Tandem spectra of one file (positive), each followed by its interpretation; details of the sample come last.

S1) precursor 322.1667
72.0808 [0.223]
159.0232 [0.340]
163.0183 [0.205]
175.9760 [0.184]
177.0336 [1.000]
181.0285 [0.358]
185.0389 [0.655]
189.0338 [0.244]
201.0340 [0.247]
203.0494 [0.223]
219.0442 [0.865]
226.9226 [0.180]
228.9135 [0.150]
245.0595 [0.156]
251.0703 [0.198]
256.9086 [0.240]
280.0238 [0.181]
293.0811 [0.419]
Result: By mass alone: 72.0808 C4H10N+. Observed at 2.1 min.

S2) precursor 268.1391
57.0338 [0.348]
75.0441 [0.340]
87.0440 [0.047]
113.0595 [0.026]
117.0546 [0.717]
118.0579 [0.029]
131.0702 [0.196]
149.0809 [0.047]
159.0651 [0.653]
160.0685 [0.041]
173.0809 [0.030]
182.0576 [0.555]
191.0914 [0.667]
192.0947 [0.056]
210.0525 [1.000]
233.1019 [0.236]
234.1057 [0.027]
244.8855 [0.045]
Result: Ion C10H22NO7+, likely [M+NH4]+ of C10H18O7; structure open. Confidence 0.94. Observed at 2.1 min.
Peak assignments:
  233.1019: C10H17O6+ (loss of H2O + NH3)
  191.0914: C8H15O5+ (loss of C2H7NO2)
  182.0576: C9H10O4+•
  159.0651: C7H11O4+
  149.0809: C6H13O4+
  131.0702: C6H11O3+
  117.0546: C5H9O3+
  87.0440: C4H7O2+
  75.0441: C3H7O2+
  57.0338: C3H5O+
Ranked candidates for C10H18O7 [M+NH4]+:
  CC(=O)OCC(CO)OC(CO)COC(C)=O (16%)
  [2-acetyloxy-3-(2,3-dihydroxypropoxy)propyl] acetate, CC(=O)OCC(COCC(O)CO)OC(C)=O (9%)
  [3-(3-acetyloxy-2-hydroxypropoxy)-2-hydroxypropyl] acetate, CC(=O)OCC(O)COCC(O)COC(C)=O (5%)
  CC(=O)OCC(COC(CO)CO)OC(C)=O (in silico) (4%)
  [3-(2-acetyloxy-3-hydroxypropoxy)-2-hydroxypropyl] acetate, CC(=O)OCC(O)COCC(CO)OC(C)=O (4%)
  other (62%)

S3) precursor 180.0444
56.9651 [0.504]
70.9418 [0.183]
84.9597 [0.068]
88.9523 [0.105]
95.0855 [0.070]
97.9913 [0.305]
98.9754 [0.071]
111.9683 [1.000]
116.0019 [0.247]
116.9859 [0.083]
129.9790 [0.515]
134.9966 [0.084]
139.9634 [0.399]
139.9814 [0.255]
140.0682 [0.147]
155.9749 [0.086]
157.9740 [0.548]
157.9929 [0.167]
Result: Not annotated. Observed at 2.1 min.

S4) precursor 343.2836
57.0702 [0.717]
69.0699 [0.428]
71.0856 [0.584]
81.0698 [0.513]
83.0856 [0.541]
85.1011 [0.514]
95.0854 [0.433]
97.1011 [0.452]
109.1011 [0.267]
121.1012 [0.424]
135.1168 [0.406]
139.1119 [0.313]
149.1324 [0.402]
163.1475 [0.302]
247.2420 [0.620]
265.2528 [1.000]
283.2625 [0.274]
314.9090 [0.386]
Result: [M+H]+ of C20H38O4; a weak lead is 9-acetyloxyoctadecanoic acid, CCCCCCCCCC(CCCCCCCC(=O)O)OC(C)=O or something close to it. Class: Fatty Acyls. Confidence 0.52. Observed at 2.1 min.
Peak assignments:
  283.2625: C18H35O2+ (loss of C2H4O2)
  265.2528: C18H33O+ (loss of C2H6O3)
  247.2420: C18H31+ (loss of C2H8O4)
  163.1475: C12H19+
  149.1324: C11H17+
  139.1119: C9H15O+
  135.1168: C10H15+
  121.1012: C9H13+
  109.1011: C8H13+
  97.1011: C7H13+
  95.0854: C7H11+
  85.1011: C6H13+
  83.0856: C6H11+
  81.0698: C6H9+
  71.0856: C5H11+
  69.0699: C5H9+
  57.0702: C4H9+
Ranked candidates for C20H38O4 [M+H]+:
  9-acetyloxyoctadecanoic acid, CCCCCCCCCC(CCCCCCCC(=O)O)OC(C)=O (5%)
  12-acetyloxyoctadecanoic acid, CCCCCCC(CCCCCCCCCCC(=O)O)OC(C)=O (5%)
  8-acetyloxyoctadecanoic acid, CCCCCCCCCCC(CCCCCCC(=O)O)OC(C)=O (5%)
  10-acetyloxyoctadecanoic acid, CCCCCCCCC(CCCCCCCCC(=O)O)OC(C)=O (3%)
  other (82%)

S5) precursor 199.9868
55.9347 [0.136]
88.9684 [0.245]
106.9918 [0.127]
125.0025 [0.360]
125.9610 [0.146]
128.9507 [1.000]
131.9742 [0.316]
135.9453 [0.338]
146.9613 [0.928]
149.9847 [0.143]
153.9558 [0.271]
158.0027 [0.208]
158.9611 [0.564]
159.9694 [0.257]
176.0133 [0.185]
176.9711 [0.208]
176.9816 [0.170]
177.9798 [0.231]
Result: Reads as iron adduct ion (FeC5H8N2O3+). Confidence 0.95. Observed at 2.1 min.

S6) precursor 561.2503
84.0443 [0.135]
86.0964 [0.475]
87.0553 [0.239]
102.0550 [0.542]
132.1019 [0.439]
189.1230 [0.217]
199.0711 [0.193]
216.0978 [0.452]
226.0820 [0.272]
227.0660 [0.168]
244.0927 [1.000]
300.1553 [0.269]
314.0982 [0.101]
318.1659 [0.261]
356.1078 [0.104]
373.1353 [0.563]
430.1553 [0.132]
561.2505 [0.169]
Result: Best ion formula, uncertain: C22H37N6O11+. Confidence 0.51. Observed at 2.1 min.
Peak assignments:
  561.2505: C22H37N6O11+ precursor
  430.1553: C16H24N5O9+
  373.1353: C14H21N4O8+
  356.1078: C14H18N3O8+
  318.1659: C13H24N3O6+
  314.0982: C12H16N3O7+
  300.1553: C13H22N3O5+
  244.0927: C9H14N3O5+
  227.0660: C9H11N2O5+
  226.0820: C9H12N3O4+
  216.0978: C8H14N3O4+
  199.0711: C8H11N2O4+
  189.1230: C8H17N2O3+
  132.1019: C6H14NO2+
  102.0550: C4H8NO2+
  87.0553: C3H7N2O+
  86.0964: C5H12N+
  84.0443: C4H6NO+

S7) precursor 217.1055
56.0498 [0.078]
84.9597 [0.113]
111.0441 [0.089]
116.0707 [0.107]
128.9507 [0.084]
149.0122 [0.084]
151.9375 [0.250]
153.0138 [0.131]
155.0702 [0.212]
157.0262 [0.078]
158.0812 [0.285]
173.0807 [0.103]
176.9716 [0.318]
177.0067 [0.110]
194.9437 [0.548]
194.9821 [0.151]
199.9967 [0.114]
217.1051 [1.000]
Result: Best ion formula, uncertain: C9H14N4NaO+. The call may need more than this one scan. Some main peaks are unassigned, so the spectrum may be mixed. Observed at 2.1 min.

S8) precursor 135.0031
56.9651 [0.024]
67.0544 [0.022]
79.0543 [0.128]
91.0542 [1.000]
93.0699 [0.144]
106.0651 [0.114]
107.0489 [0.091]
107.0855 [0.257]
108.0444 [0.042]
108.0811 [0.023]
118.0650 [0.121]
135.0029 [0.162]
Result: Unknown. Observed at 2.1 min.

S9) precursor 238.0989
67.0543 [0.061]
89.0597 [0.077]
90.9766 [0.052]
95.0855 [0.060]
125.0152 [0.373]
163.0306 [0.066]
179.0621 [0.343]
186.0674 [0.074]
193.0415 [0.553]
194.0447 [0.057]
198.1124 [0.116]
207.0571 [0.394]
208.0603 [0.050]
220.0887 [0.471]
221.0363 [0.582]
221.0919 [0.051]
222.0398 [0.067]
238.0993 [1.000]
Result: Ion formula C13H17ClNO+; adduct and structure open. Class: Benzene and substituted derivatives. Confidence 1.00. Observed at 2.2 min.
Peak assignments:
  238.0993: C13H17ClNO+ precursor
  220.0887: C13H15ClN+ (loss of H2O)
  207.0571: C12H12ClO+ (loss of CH5N)
  193.0415: C11H10ClO+ (loss of C2H7N)
  186.0674: C9H13ClNO+ (loss of C4H4)
  179.0621: C11H12Cl+ (loss of C2H5NO)
  163.0306: C10H8Cl+ (loss of C3H9NO)
  125.0152: C7H6Cl+
  95.0855: C7H11+
  67.0543: C5H7+

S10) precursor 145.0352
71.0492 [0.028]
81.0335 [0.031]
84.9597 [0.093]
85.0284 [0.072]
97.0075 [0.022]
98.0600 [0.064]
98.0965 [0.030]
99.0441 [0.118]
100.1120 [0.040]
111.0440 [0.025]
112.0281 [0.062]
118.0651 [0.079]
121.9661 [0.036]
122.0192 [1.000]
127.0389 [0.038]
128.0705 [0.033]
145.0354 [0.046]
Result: By mass alone: 99.0441 C5H7O2+, 85.0284 C4H5O2+. Observed at 2.2 min.

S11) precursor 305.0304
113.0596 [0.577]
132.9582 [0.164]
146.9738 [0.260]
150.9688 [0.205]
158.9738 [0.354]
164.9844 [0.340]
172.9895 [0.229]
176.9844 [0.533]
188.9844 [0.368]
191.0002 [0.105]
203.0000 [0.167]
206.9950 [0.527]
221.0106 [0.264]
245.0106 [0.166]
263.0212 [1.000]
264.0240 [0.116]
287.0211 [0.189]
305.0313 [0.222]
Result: Mass differences fit H2O to 287.0211, C2H2O to 263.0212, C2H4O2 to 245.0106, C6H10O4 to 158.9738. Observed at 2.2 min.

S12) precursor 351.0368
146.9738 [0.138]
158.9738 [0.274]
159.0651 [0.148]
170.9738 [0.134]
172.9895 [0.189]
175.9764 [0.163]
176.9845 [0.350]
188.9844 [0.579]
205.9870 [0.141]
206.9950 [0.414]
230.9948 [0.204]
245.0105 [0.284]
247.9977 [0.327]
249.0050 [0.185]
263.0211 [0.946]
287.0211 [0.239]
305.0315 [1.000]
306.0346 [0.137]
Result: Mass differences fit CH2O2 to 305.0315, CH2O2 + H2O to 287.0211, C6H10O5 to 188.9844, C6H12O6 to 170.9738. By mass alone: 159.0651 C7H11O4+. Tentative formulas, best first: C10H18NaO8P2+, score 0.32. Observed at 2.2 min.

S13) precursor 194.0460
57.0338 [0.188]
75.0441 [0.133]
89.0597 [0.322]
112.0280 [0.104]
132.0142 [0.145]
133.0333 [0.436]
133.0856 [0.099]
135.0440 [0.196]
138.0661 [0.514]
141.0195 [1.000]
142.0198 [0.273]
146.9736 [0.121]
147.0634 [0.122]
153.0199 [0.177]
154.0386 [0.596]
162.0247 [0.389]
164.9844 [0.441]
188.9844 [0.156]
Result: Reads as calcium adduct ion (CaC6H13NO2Na+). Confidence 0.53. Observed at 2.2 min.

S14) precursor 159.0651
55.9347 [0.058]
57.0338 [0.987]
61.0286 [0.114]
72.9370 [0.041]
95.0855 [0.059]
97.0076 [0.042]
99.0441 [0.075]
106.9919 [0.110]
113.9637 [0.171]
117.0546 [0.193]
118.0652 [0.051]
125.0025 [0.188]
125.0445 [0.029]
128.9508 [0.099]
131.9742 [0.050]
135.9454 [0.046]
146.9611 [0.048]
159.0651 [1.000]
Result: Best ion formula, uncertain: C7H11O4+. May be an in-source fragment. Confidence 0.82. Observed at 2.2 min.
Peak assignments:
  159.0651: C7H11O4+ precursor
  117.0546: C5H9O3+ (loss of C2H2O)
  99.0441: C5H7O2+ (loss of C2H4O2)
  61.0286: C2H5O2+ (loss of C5H6O2)
  57.0338: C3H5O+

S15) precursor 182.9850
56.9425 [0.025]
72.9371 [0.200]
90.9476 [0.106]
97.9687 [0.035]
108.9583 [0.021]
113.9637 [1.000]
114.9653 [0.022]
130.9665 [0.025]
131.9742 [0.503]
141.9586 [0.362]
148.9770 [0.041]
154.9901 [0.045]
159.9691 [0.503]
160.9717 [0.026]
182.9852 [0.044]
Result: Likely inorganic or metal-containing ion. Confidence 0.80. Observed at 2.3 min.

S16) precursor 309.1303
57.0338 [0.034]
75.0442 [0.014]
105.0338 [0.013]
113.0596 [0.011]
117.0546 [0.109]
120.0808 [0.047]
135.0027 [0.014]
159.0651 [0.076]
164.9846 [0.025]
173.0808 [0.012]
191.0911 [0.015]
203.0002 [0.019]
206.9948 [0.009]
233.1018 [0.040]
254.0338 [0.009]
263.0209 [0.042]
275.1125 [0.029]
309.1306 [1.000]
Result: By mass alone: 173.0808 C8H13O4+, 159.0651 C7H11O4+, 120.0808 C8H10N+, 117.0546 C5H9O3+, 113.0596 C6H9O2+, 75.0442 C3H7O2+, 57.0338 C3H5O+. Observed at 2.3 min.

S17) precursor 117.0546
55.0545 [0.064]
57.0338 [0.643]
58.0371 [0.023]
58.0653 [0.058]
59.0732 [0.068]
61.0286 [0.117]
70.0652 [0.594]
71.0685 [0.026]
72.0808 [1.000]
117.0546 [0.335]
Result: Mass differences fit C2H4O2 to 57.0338. By mass alone: 61.0286 C2H5O2+, 57.0338 C3H5O+, 55.0545 C4H7+. Observed at 2.3 min.

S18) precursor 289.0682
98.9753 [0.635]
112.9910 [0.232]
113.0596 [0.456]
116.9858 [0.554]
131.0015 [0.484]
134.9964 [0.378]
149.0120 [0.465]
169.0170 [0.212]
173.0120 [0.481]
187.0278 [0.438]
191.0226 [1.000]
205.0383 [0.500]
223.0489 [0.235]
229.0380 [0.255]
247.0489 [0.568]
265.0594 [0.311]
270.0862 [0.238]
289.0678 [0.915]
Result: Ion formula C10H18KO7+; adduct and structure open. Another ion of the same compound would help confirm this. Some main peaks are unassigned, so the spectrum may be mixed. Observed at 2.3 min.

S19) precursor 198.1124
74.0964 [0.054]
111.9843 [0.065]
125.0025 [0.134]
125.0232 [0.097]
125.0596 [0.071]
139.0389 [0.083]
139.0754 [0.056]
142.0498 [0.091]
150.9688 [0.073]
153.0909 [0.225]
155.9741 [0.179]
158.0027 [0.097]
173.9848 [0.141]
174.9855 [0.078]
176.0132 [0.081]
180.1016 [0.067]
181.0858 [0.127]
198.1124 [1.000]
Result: Best ion formula, uncertain: C10H16NO3+. This scan alone may not settle the call. Confidence 0.75. Observed at 2.3 min.
Peak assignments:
  198.1124: C10H16NO3+ precursor
  181.0858: C10H13O3+ (loss of NH3)
  180.1016: C10H14NO2+ (loss of H2O)
  153.0909: C9H13O2+ (loss of CH3NO)
  142.0498: C6H8NO3+ (loss of C4H8)
  139.0754: C8H11O2+ (loss of C2H5NO)
  139.0389: C7H7O3+ (loss of C3H9N)
  125.0596: C7H9O2+ (loss of C3H7NO)
  125.0232: C6H5O3+ (loss of C4H11N)
  74.0964: C4H12N+

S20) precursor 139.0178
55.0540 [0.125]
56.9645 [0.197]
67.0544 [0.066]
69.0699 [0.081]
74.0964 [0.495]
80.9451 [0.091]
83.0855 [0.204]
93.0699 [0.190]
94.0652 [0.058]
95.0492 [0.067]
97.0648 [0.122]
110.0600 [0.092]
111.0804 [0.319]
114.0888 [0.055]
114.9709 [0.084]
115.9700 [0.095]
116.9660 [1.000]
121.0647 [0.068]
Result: Unassigned. Observed at 2.3 min.

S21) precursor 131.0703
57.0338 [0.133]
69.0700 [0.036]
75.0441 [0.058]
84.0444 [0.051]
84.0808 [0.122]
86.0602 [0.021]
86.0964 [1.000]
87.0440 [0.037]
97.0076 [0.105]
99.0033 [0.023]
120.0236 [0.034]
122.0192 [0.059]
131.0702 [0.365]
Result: By mass alone: 84.0444 C4H6NO+, 75.0441 C3H7O2+, 57.0338 C3H5O+. Observed at 2.4 min.

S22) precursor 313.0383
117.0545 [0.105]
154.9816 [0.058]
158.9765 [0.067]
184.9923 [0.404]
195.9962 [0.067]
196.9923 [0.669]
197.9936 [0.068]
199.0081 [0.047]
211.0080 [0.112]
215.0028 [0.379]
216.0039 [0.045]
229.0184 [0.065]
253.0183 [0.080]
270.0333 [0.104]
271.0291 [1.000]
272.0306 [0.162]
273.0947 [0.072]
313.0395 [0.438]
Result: Reads as iron adduct ion (FeC9H21O6S+). Confidence 0.68. Observed at 2.4 min.

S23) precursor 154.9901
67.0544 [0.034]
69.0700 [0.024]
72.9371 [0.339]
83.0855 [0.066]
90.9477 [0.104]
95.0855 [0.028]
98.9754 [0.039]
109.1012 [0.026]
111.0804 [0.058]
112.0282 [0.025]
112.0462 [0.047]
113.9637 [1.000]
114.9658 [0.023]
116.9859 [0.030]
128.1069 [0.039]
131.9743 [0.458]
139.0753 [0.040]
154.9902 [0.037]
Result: Likely inorganic or metal-containing ion. Confidence 0.80. Observed at 2.4 min.

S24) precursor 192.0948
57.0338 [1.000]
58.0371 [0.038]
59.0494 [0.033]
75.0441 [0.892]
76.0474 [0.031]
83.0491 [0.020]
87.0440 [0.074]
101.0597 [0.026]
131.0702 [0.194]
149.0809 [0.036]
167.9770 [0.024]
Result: Ion C8H15O5+, likely [M+H]+ of C8H14O5; structure open. What was isolated is the M+1 isotope of that ion. Confidence 0.72. Observed at 2.4 min.

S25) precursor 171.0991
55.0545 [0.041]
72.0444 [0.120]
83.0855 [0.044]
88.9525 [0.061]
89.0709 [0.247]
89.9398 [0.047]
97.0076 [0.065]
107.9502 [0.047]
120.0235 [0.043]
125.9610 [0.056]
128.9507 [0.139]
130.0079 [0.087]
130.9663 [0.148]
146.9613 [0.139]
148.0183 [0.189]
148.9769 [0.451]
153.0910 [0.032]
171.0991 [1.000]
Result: Ion formula C7H16NaO3+; adduct and structure open. Another ion of the same compound would help confirm this. Observed at 2.4 min.

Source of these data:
Source: Baboon
Acquired on: Q Exactive
Preparation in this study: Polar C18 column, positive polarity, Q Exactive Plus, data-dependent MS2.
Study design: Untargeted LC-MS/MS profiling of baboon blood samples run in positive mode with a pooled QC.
Sample metadata: method: Polar C18, positive polarity, Q Exactive Plus, ddMS2; material: blood
Project: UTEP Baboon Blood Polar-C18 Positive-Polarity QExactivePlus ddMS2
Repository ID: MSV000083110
